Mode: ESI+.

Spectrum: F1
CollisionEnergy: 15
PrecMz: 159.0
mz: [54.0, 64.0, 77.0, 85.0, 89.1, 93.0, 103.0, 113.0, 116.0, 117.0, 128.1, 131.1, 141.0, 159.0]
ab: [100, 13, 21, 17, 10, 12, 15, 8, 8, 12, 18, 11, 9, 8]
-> Best ion formula, uncertain: C10H7O2+. This spectrum alone may not be enough to confirm it. RT 0.6 min.

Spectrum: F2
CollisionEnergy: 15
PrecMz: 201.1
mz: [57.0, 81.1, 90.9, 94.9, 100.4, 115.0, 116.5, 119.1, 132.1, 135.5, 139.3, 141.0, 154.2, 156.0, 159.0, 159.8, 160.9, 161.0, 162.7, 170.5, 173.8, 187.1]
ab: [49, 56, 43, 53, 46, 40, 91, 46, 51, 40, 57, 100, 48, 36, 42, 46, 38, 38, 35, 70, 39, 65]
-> Best ion formula, uncertain: C7H14NaO5+. This spectrum alone may not be enough to confirm it. RT 7.0 min.

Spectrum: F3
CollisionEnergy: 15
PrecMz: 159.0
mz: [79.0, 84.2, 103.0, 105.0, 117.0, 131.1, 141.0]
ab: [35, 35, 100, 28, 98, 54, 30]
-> Best ion formula, uncertain: C10H7O2+. This spectrum alone may not be enough to confirm it. RT 7.5 min.

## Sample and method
Mass spectrometer: Waters SYNAPT G2-S
